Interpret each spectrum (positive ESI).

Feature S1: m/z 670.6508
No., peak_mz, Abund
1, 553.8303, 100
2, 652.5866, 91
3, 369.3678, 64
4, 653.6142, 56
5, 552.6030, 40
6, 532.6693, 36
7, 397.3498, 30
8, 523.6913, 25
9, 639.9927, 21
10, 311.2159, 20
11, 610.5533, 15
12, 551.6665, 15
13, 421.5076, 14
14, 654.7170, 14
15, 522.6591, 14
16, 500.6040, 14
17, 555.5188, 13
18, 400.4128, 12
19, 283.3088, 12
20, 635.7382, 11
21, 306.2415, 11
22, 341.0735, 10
Tentative composition C45H84NO2+. This scan alone may not settle the call. Some main peaks are unassigned, so the spectrum may be mixed. Retention 74.3 min.

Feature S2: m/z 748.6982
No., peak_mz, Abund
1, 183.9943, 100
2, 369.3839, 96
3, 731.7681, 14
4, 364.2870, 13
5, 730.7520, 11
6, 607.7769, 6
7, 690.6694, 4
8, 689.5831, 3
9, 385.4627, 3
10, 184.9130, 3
Tentative composition C51H90NO2+. This scan alone may not settle the call. Some main peaks are unassigned, so the spectrum may be mixed. Retention 74.4 min.

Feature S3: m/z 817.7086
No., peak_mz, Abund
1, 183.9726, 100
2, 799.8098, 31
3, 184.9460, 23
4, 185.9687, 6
Tentative composition C47H96N2O6P+. What was isolated is the M+2 isotope of that ion. Retention 74.5 min.

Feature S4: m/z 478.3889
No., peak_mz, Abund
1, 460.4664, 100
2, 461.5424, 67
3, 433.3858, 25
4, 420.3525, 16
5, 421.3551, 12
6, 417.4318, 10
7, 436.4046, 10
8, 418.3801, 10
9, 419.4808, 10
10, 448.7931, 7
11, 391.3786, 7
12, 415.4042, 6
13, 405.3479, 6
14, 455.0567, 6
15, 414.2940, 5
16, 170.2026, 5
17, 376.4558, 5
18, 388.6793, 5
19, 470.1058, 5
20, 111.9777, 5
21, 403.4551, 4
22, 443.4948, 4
Tentative composition C29H52NO4+. This scan alone may not settle the call. Some main peaks are unassigned, so the spectrum may be mixed. Retention 74.6 min.

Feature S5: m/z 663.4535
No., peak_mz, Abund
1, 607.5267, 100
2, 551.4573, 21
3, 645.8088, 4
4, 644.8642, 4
Composition C42H64O4P+; not identified further. This scan alone may not settle the call. Some main peaks are unassigned, so the spectrum may be mixed. Retention 74.7 min.

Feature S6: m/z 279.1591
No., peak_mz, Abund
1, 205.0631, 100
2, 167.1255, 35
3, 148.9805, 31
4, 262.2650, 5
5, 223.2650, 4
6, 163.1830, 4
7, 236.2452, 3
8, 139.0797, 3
Composition C16H23O4+; not identified further. This scan alone may not settle the call. Some main peaks are unassigned, so the spectrum may be mixed. Retention 74.7 min.

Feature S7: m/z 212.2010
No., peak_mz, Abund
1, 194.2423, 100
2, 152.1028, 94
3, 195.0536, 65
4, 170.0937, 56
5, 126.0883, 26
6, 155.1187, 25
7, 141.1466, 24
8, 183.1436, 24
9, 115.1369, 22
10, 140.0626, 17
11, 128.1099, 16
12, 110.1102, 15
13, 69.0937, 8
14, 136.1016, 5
Tentative composition C13H26NO+. This scan alone may not settle the call. Some main peaks are unassigned, so the spectrum may be mixed. Retention 74.8 min.

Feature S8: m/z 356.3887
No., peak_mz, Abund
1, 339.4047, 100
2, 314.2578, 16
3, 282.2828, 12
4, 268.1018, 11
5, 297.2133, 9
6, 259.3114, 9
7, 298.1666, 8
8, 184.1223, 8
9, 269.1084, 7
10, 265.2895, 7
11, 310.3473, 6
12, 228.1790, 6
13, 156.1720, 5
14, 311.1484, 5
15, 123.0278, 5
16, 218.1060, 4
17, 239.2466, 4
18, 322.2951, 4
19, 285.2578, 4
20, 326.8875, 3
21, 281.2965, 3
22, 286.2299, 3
Composition C23H50NO+; not identified further. This scan alone may not settle the call. Some main peaks are unassigned, so the spectrum may be mixed. Retention 74.9 min.

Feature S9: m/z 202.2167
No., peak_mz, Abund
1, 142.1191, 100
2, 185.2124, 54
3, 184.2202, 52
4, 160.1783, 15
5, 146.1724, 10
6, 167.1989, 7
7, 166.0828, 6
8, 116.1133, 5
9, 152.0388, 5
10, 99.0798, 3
Tentative composition C12H28NO+. Some main peaks are unassigned, so the spectrum may be mixed. Retention 75.0 min.

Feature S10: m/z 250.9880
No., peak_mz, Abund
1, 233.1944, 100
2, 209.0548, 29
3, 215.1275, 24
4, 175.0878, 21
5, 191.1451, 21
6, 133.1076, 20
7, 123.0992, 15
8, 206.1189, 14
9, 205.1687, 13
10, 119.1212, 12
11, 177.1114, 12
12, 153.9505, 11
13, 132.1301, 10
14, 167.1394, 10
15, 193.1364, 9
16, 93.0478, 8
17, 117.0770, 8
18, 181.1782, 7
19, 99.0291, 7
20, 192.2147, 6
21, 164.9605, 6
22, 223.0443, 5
Likely inorganic or metal-containing ion. This scan alone may not settle the call. Retention 75.0 min.

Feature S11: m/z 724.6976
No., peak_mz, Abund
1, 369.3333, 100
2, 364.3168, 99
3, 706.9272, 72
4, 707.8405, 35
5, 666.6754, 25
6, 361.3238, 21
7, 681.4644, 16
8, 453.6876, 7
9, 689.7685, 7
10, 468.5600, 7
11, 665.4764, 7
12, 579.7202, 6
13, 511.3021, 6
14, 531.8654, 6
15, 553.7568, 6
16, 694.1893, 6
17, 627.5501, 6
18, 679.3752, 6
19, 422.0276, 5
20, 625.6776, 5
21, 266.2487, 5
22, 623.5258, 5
Composition C49H90NO2+; not identified further. This scan alone may not settle the call. Some main peaks are unassigned, so the spectrum may be mixed. Retention 75.1 min.

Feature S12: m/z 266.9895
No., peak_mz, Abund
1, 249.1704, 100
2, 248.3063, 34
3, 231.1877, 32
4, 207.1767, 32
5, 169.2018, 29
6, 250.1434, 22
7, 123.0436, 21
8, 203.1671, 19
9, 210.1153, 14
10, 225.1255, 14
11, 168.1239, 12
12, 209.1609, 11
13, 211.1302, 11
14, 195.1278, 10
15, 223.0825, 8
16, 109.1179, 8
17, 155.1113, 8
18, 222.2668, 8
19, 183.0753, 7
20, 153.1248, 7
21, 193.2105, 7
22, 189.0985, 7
Likely inorganic or metal-containing ion. This scan alone may not settle the call. Retention 75.1 min.

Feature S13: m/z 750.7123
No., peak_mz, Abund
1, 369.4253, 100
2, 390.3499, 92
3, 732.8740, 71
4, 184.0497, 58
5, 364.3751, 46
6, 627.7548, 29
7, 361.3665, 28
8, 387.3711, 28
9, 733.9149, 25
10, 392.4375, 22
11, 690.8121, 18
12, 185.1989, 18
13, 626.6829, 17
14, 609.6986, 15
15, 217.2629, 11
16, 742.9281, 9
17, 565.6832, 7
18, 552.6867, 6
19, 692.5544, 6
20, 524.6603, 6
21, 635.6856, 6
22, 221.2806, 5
Tentative composition C51H92NO2+. This scan alone may not settle the call. Some main peaks are unassigned, so the spectrum may be mixed. Retention 75.2 min.

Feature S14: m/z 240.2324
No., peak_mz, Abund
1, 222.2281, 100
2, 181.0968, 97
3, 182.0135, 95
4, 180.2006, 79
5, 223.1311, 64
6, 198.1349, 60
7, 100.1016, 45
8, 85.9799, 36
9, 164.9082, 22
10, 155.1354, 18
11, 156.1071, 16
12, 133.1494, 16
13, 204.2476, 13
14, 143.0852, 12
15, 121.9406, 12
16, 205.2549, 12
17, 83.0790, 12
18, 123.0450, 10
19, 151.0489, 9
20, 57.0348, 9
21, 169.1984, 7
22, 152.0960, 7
Tentative composition C15H30NO+. Some main peaks are unassigned, so the spectrum may be mixed. Retention 75.3 min.

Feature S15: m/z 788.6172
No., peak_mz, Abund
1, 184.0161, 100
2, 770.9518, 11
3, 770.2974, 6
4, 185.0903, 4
A weak lead: PC 36:1, C44H86NO8P, [M+H]+. This scan alone may not settle the call. Retention 75.3 min.
Fragment ions: 184.0161 C7H7NO3P+

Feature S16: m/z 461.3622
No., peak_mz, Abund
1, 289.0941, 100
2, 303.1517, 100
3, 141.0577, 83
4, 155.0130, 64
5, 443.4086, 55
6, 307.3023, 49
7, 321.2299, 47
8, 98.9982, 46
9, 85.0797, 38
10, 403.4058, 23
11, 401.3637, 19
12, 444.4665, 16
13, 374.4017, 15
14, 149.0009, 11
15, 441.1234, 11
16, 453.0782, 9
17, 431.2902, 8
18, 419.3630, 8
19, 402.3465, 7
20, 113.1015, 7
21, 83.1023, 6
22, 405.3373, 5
Tentative composition C29H49O4+. This scan alone may not settle the call. Some main peaks are unassigned, so the spectrum may be mixed. Retention 75.3 min.

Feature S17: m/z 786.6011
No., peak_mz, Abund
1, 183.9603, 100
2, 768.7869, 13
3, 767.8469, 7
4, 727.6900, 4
Tentative composition C44H85NO8P+. Some main peaks are unassigned, so the spectrum may be mixed. Retention 75.4 min.

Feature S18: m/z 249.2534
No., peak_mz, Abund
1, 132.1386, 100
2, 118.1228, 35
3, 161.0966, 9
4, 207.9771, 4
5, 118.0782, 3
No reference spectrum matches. No confident formula. Small ions: 132.1386 C7H18NO+, 118.1228 C6H16NO+. Retention 75.6 min.

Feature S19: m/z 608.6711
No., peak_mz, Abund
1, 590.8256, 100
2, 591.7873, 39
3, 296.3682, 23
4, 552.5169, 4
Likely inorganic or metal-containing ion. Retention 75.6 min.

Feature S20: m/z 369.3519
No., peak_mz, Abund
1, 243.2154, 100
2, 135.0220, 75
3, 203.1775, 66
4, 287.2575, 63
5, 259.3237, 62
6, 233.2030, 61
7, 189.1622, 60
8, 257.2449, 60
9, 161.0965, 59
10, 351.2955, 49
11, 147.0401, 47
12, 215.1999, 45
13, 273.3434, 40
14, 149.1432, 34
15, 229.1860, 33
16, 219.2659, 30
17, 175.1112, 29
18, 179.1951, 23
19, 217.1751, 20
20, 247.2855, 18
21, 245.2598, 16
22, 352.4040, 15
Composition C27H45+; not identified further. This scan alone may not settle the call. Some main peaks are unassigned, so the spectrum may be mixed. Retention 75.7 min.

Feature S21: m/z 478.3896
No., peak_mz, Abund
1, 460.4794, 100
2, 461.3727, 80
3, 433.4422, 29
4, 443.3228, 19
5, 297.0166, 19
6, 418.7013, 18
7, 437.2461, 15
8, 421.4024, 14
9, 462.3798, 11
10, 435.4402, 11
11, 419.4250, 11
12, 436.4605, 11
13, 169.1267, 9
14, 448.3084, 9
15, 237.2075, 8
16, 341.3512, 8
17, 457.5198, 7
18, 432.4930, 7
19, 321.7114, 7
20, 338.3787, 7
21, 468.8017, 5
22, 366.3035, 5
Tentative composition C29H52NO4+. This scan alone may not settle the call. Some main peaks are unassigned, so the spectrum may be mixed. Retention 75.7 min.

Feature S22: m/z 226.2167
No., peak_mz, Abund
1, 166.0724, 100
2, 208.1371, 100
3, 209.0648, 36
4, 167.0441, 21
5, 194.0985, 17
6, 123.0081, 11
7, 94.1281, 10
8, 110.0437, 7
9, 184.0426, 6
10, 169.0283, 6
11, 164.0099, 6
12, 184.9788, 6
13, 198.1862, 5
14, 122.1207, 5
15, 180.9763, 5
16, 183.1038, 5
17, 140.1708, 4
Composition C14H28NO+; not identified further. This scan alone may not settle the call. Some main peaks are unassigned, so the spectrum may be mixed. Retention 75.8 min.

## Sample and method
Sample origin: Homo sapiens
Mass spectrometer: LTQ Orbitrap Velos
Sample metadata: method: lipidomics LC-MS/MS, positive mode, HSS T3, LTQ Orbitrap Velos; material: primary lung fibroblasts; treatment: mock infection (no virus); time: 36 h
Title: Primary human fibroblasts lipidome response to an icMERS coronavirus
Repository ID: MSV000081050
